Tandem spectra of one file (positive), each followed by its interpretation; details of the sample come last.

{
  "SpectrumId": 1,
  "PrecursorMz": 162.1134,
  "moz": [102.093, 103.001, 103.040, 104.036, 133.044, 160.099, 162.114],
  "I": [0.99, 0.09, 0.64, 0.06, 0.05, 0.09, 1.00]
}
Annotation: Composition C7H16NO3+; not identified further. A better scan would help confirm this. tR 16 s.

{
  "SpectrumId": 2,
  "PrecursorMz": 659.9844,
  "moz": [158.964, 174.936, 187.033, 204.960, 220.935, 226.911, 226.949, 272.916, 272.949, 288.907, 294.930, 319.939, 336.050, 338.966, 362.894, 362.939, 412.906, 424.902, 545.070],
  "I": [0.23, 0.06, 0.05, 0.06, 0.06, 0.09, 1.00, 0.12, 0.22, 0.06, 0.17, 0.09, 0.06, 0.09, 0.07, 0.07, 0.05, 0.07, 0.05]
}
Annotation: Reads as inorganic or metal-containing ion. A better scan would help confirm this. Confidence 0.78. tR 14 s.

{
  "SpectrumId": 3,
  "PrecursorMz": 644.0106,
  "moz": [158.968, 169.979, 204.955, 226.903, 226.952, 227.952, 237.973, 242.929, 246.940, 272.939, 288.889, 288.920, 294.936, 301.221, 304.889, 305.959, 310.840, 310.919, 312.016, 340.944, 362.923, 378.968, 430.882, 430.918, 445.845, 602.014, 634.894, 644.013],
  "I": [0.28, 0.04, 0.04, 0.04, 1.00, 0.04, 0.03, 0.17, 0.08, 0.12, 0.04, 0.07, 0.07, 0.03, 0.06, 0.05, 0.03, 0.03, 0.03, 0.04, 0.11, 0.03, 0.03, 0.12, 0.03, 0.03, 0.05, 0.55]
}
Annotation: Reads as inorganic or metal-containing ion. A better scan would help confirm this. Confidence 0.78. tR 14 s.

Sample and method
Source given for the study: animalia
MS platform: maXis
Preparation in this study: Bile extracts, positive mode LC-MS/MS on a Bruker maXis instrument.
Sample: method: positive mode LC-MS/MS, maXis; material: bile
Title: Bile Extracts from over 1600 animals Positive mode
Tags: Bile Acids, Animals, Bile Salts
MassIVE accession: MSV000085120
